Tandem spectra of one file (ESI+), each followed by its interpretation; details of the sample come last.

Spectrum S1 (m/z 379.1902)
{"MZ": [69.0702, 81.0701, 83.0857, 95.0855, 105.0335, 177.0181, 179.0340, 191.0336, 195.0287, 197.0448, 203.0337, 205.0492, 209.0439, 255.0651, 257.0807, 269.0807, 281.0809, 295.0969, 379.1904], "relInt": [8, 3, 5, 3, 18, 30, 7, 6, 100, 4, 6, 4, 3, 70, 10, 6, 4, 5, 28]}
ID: Tentative composition C24H27O4+. Retention time: 8.4 min.
Peaks:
m/z 69.0702 C5H9+
m/z 83.0857 C6H11+
m/z 105.0335 C7H5O+
m/z 177.0181 C9H5O4+
m/z 179.0340 C9H7O4+
m/z 191.0336 C10H7O4+
m/z 203.0337 C11H7O4+
m/z 255.0651 C15H11O4+
m/z 257.0807 C15H13O4+
m/z 269.0807 C16H13O4+
m/z 295.0969 C18H15O4+
m/z 379.1904 C24H27O4+ (precursor)

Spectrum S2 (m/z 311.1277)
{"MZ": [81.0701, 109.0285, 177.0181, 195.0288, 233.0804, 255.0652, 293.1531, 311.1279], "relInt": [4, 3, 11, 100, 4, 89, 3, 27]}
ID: Tentative composition C19H19O4+. This spectrum alone may not be enough to confirm it. Retention time: 8.4 min.
Peaks:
m/z 177.0181 C9H5O4+
m/z 255.0652 C15H11O4+
m/z 311.1279 C19H19O4+ (precursor)

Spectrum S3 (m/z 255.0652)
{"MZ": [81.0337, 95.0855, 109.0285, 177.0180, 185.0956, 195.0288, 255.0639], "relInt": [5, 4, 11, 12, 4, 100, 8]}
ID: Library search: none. No confident formula. Losses from the precursor: C6H6 to 177.0180. By mass alone: 109.0285 C6H5O2+, 81.0337 C5H5O+. Retention time: 8.5 min.

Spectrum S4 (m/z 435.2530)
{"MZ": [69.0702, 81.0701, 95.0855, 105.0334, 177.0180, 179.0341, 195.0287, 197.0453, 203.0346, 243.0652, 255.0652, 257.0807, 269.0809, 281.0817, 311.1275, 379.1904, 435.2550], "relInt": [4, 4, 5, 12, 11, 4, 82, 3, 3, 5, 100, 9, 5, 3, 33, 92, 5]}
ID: Ion C28H35O4+, likely [M+H]+ of C28H34O4; structure open. Retention time: 8.5 min.
Peaks:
m/z 69.0702 C5H9+
m/z 95.0855 C7H11+
m/z 105.0334 C7H5O+
m/z 177.0180 C9H5O4+
m/z 179.0341 C9H7O4+
m/z 243.0652 C14H11O4+
m/z 255.0652 C15H11O4+
m/z 257.0807 C15H13O4+
m/z 269.0809 C16H13O4+
m/z 311.1275 C19H19O4+
m/z 379.1904 C24H27O4+
m/z 435.2550 C28H35O4+ (precursor)

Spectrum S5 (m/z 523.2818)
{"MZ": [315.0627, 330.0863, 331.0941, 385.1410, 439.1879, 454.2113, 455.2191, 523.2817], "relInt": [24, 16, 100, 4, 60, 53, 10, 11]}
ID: Ion C33H40NaO4+, likely [M+Na]+ of C33H40O4; structure open. Retention time: 8.5 min.
Peaks:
m/z 315.0627 C18H12NaO4+
m/z 330.0863 C19H15NaO4+•
m/z 331.0941 C19H16NaO4+
m/z 439.1879 C27H28NaO4+
m/z 454.2113 C28H31NaO4+•
m/z 455.2191 C28H32NaO4+
m/z 523.2817 C33H40NaO4+ (precursor)
Chance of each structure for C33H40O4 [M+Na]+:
CC(C)=CCC1CC2(CC=C(C)C)C(=O)C3=C(OC(C)(C)C=C3)C(C(=O)c3ccccc3)(C2=O)C1(C)C: 9%
CC(C)=CCCC(C)=CCC1(CC=C(C)C)C(O)=C(C(=O)c2ccccc2)C(=O)C2=C1OC(C)(C)C=C2 (in silico): 7%
C=C(C)C1CC23CC(CC=C(C)C)C(C)(C)C(CC=C(C)C)(C(=O)C(C(=O)c4ccccc4)=C2O1)C3=O: 4%
CC(C)=CCC1CC2(CC=C(C)C)C(=O)c3c(oc4ccccc4c3=O)C(CC=C(C)C)(C2=O)C1(C)C (in silico): 3%
not listed: 77%

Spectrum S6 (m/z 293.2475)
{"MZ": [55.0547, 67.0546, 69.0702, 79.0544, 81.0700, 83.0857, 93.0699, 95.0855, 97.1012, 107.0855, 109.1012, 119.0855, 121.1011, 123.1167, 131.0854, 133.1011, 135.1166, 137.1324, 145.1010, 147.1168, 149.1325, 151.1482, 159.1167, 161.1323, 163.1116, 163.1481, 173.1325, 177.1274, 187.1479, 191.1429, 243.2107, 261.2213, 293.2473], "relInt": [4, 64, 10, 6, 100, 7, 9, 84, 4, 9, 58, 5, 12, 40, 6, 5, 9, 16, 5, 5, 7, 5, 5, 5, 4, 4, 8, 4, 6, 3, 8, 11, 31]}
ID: A weak lead: FA 18:3 methyl ester, C19H32O2, [M+H]+. Retention time: 8.5 min.
Peaks:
m/z 55.0547 C4H7+
m/z 67.0546 C5H7+
m/z 69.0702 C5H9+
m/z 79.0544 C6H7+
m/z 81.0700 C6H9+
m/z 83.0857 C6H11+
m/z 93.0699 C7H9+
m/z 95.0855 C7H11+
m/z 107.0855 C8H11+
m/z 109.1012 C8H13+
m/z 119.0855 C9H11+
m/z 131.0854 C10H11+
m/z 137.1324 C10H17+
m/z 145.1010 C11H13+
m/z 147.1168 C11H15+
m/z 149.1325 C11H17+
m/z 151.1482 C11H19+
m/z 159.1167 C12H15+
m/z 161.1323 C12H17+
m/z 163.1481 C12H19+
m/z 243.2107 C18H27+
m/z 261.2213 C18H29O+
m/z 293.2473 C19H33O2+ (precursor)

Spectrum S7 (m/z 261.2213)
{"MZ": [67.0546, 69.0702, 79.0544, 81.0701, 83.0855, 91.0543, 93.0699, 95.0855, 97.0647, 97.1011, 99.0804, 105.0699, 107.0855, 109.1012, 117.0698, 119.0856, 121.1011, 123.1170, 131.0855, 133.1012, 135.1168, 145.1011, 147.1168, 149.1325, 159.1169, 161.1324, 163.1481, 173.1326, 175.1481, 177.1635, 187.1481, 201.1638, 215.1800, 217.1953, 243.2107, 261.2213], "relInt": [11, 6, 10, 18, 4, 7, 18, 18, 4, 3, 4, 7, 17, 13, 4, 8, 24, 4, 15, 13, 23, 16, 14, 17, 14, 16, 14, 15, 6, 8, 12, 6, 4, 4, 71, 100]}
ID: A weak lead: FA 18:3, C18H30O2, [M+H-H2O]+. Retention time: 8.5 min.
Peaks:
m/z 67.0546 C5H7+
m/z 69.0702 C5H9+
m/z 79.0544 C6H7+
m/z 81.0701 C6H9+
m/z 83.0855 C6H11+
m/z 91.0543 C7H7+
m/z 93.0699 C7H9+
m/z 95.0855 C7H11+
m/z 97.0647 C6H9O+
m/z 97.1011 C7H13+
m/z 99.0804 C6H11O+
m/z 105.0699 C8H9+
m/z 107.0855 C8H11+
m/z 109.1012 C8H13+
m/z 117.0698 C9H9+
m/z 119.0856 C9H11+
m/z 131.0855 C10H11+
m/z 145.1011 C11H13+
m/z 147.1168 C11H15+
m/z 149.1325 C11H17+
m/z 159.1169 C12H15+
m/z 161.1324 C12H17+
m/z 163.1481 C12H19+
m/z 173.1326 C13H17+
m/z 175.1481 C13H19+
m/z 177.1635 C13H21+
m/z 187.1481 C14H19+
m/z 201.1638 C15H21+
m/z 215.1800 C16H23+
m/z 217.1953 C16H25+
m/z 243.2107 C18H27+
m/z 261.2213 C18H29O+ (precursor)

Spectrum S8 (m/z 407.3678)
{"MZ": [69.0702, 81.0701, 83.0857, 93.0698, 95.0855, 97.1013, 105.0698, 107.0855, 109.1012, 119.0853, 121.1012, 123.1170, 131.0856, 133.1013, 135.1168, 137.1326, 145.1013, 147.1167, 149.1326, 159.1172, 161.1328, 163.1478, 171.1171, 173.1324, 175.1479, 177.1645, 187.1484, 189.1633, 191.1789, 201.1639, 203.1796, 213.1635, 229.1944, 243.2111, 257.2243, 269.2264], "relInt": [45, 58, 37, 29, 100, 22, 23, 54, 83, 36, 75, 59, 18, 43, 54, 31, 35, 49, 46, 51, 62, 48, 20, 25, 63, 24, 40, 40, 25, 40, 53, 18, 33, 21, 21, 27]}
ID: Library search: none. Formula candidates: C30H47+, score 0.80. If C30H47+: main product ions: 269.2264 C20H29+, 243.2111 C18H27+, 229.1944 C17H25+, 213.1635 C16H21+, 203.1796 C15H23+, 201.1639 C15H21+, 191.1789 C14H23+, 189.1633 C14H21+, 187.1484 C14H19+, 177.1645 C13H21+, 175.1479 C13H19+, 173.1324 C13H17+, 171.1171 C13H15+, 163.1478 C12H19+, 161.1328 C12H17+, 159.1172 C12H15+, 149.1326 C11H17+, 147.1167 C11H15+, 145.1013 C11H13+, 137.1326 C10H17+, 131.0856 C10H11+, 119.0853 C9H11+, 109.1012 C8H13+, 107.0855 C8H11+, 105.0698 C8H9+, 97.1013 C7H13+, 95.0855 C7H11+, 93.0698 C7H9+, 83.0857 C6H11+, 81.0701 C6H9+, 69.0702 C5H9+. Retention time: 8.6 min.

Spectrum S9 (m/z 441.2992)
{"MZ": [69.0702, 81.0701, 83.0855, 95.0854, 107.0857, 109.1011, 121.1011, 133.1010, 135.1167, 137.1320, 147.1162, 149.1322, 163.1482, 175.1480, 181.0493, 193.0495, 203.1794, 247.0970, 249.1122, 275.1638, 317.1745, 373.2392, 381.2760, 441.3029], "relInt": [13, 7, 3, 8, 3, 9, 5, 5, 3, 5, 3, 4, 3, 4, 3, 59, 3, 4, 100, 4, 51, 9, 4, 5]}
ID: Ion C28H41O4+, likely [M+H]+ of C28H40O4; structure open. Retention time: 8.7 min.
Peaks:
m/z 69.0702 C5H9+
m/z 81.0701 C6H9+
m/z 95.0854 C7H11+
m/z 109.1011 C8H13+
m/z 137.1320 C10H17+
m/z 149.1322 C11H17+
m/z 193.0495 C10H9O4+
m/z 249.1122 C14H17O4+
m/z 275.1638 C17H23O3+
m/z 317.1745 C19H25O4+
m/z 441.3029 C28H41O4+ (precursor)
Chance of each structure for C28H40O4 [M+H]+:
CC(=O)C1=C(O)C2(CC=C(C)C)CC(CC=C(C)C)C(C)(C)C(CC=C(C)C)(C1=O)C2=O: 26%
COc1cc(CC=C(C)CCC=C(C)C)c(C(=O)O)c(O)c1CC=C(C)CCC=C(C)C: 4%
CC(=O)Oc1c(CC=C(C)CCC=C(C)C)c(O)cc(O)c1CC=C(C)CCC=C(C)C: 4%
CC(=O)c1c(O)c(CC=C(C)CCC=C(C)C)c(O)c(CC(C)=CCCC=C(C)C)c1O: 4%
not listed: 62%

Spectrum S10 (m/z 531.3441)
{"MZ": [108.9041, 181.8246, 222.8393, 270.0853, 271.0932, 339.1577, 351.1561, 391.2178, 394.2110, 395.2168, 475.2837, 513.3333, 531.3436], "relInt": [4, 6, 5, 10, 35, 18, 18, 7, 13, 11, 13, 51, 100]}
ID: Tentative composition C30H52KO5+. This ion alone may not settle the call. Retention time: 8.7 min.
Peaks:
m/z 339.1577 C16H28KO5+
m/z 351.1561 C17H28KO5+
m/z 513.3333 C30H50KO4+
m/z 531.3436 C30H52KO5+ (precursor)

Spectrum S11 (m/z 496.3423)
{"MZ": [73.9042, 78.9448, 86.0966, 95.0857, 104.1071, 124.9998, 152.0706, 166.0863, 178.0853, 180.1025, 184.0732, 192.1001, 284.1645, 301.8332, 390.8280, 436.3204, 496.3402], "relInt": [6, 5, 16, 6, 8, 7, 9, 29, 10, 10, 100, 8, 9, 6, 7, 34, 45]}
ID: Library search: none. Formula candidates: C31H46NO4+, score 0.82. Top candidate: [M+H]+ of C31H45NO4. If C31H46NO4+: fragments: 436.3204 C29H42NO2+, 284.1645 C18H22NO2+, 180.1025 C10H14NO2+, 178.0853 C10H12NO2+, 166.0863 C9H12NO2+, 152.0706 C8H10NO2+, 104.1071 C5H14NO+, 95.0857 C7H11+, 86.0966 C5H12N+. Losses from the precursor: C2H4O2 to 436.3204. Retention time: 8.7 min.

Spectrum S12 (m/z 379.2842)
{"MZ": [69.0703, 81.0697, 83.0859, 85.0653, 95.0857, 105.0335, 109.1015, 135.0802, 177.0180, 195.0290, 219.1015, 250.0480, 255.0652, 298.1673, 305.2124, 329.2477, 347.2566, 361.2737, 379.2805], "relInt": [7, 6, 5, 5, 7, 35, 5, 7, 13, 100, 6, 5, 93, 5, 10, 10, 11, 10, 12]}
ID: The ion is C23H39O4+. A better scan would help confirm this. Some main peaks are unassigned, so the spectrum may be mixed. Retention time: 8.8 min.

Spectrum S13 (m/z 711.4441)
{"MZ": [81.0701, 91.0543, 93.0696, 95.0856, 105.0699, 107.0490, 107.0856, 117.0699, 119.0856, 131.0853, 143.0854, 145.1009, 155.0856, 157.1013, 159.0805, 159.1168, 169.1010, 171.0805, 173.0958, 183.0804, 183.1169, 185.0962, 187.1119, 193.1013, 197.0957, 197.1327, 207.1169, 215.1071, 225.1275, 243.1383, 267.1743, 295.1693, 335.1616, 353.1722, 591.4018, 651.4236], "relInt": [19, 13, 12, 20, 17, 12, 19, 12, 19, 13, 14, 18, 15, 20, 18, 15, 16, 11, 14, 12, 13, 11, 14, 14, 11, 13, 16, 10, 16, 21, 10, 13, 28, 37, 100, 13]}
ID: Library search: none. Formula candidates: C35H68O12P+, score 0.69; C40H64NaO9+, score 0.25. Top candidate: [M+H]+ of C35H67O12P. If C35H68O12P+: assigned ions: 651.4236 C33H64O10P+, 591.4018 C31H60O8P+, 353.1722 C15H30O7P+, 335.1616 C15H28O6P+, 295.1693 C20H23O2+, 267.1743 C19H23O+, 243.1383 C16H19O2+, 225.1275 C16H17O+, 215.1071 C14H15O2+, 207.1169 C16H15+, 197.1327 C15H17+, 197.0957 C14H13O+, 193.1013 C15H13+, 187.1119 C13H15O+, 185.0962 C13H13O+, 183.1169 C14H15+, 183.0804 C13H11O+, 173.0958 C12H13O+, 171.0805 C12H11O+, 169.1010 C13H13+, 159.1168 C12H15+, 159.0805 C11H11O+, 157.1013 C12H13+, 155.0856 C12H11+, 145.1009 C11H13+, 143.0854 C11H11+, 131.0853 C10H11+, 119.0856 C9H11+, 117.0699 C9H9+, 107.0856 C8H11+, 107.0490 C7H7O+, 105.0699 C8H9+, 95.0856 C7H11+, 93.0696 C7H9+, 91.0543 C7H7+, 81.0701 C6H9+. Losses from the precursor: C2H4O2 to 651.4236. Retention time: 8.8 min.

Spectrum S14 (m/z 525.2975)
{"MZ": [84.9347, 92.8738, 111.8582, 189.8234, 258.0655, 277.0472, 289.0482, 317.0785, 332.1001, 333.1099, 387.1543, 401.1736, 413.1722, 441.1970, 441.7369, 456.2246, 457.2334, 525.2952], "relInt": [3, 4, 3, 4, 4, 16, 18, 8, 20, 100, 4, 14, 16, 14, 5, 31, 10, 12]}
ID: Ion C33H42NaO4+, likely [M+Na]+ of C33H42O4; structure open. Retention time: 8.9 min.
Peaks:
m/z 277.0472 C15H10NaO4+
m/z 317.0785 C18H14NaO4+
m/z 333.1099 C19H18NaO4+
m/z 413.1722 C25H26NaO4+
m/z 525.2952 C33H42NaO4+ (precursor)

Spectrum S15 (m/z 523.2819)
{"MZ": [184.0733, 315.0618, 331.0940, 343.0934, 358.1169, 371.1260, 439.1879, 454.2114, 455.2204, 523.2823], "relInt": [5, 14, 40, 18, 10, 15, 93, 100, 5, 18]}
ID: Ion C33H40NaO4+, likely [M+Na]+ of C33H40O4; structure open. Retention time: 8.9 min.
Peaks:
m/z 315.0618 C18H12NaO4+
m/z 331.0940 C19H16NaO4+
m/z 343.0934 C20H16NaO4+
m/z 371.1260 C22H20NaO4+
m/z 439.1879 C27H28NaO4+
m/z 454.2114 C28H31NaO4+•
m/z 455.2204 C28H32NaO4+
m/z 523.2823 C33H40NaO4+ (precursor)
Chance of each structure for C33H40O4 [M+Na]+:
CC(C)=CCC1CC2(CC=C(C)C)C(=O)C3=C(OC(C)(C)C=C3)C(C(=O)c3ccccc3)(C2=O)C1(C)C: 9%
CC(C)=CCCC(C)=CCC1(CC=C(C)C)C(O)=C(C(=O)c2ccccc2)C(=O)C2=C1OC(C)(C)C=C2 (in silico): 7%
C=C(C)C1CC23CC(CC=C(C)C)C(C)(C)C(CC=C(C)C)(C(=O)C(C(=O)c4ccccc4)=C2O1)C3=O: 4%
CC(C)=CCC1CC2(CC=C(C)C)C(=O)c3c(oc4ccccc4c3=O)C(CC=C(C)C)(C2=O)C1(C)C (in silico): 3%
not listed: 77%

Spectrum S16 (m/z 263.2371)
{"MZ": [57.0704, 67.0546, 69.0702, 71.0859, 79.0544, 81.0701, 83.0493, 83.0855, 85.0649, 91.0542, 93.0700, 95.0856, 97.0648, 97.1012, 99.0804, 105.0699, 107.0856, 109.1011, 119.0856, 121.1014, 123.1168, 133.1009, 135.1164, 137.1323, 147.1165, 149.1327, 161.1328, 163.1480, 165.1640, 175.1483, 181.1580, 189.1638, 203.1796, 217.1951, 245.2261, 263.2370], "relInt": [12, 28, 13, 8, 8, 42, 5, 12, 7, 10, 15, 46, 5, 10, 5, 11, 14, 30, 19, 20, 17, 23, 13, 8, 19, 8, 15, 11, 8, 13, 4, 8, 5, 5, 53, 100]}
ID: The ion is C18H31O+. Retention time: 8.9 min.
Peaks:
m/z 57.0704 C4H9+
m/z 67.0546 C5H7+
m/z 69.0702 C5H9+
m/z 71.0859 C5H11+
m/z 79.0544 C6H7+
m/z 81.0701 C6H9+
m/z 83.0493 C5H7O+
m/z 83.0855 C6H11+
m/z 85.0649 C5H9O+
m/z 91.0542 C7H7+
m/z 93.0700 C7H9+
m/z 95.0856 C7H11+
m/z 97.0648 C6H9O+
m/z 97.1012 C7H13+
m/z 99.0804 C6H11O+
m/z 105.0699 C8H9+
m/z 107.0856 C8H11+
m/z 109.1011 C8H13+
m/z 119.0856 C9H11+
m/z 137.1323 C10H17+
m/z 147.1165 C11H15+
m/z 149.1327 C11H17+
m/z 161.1328 C12H17+
m/z 163.1480 C12H19+
m/z 165.1640 C12H21+
m/z 175.1483 C13H19+
m/z 181.1580 C12H21O+
m/z 189.1638 C14H21+
m/z 203.1796 C15H23+
m/z 217.1951 C16H25+
m/z 245.2261 C18H29+
m/z 263.2370 C18H31O+ (precursor)

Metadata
Source given for the study: environmental samples
Acquired on: Q Exactive
Study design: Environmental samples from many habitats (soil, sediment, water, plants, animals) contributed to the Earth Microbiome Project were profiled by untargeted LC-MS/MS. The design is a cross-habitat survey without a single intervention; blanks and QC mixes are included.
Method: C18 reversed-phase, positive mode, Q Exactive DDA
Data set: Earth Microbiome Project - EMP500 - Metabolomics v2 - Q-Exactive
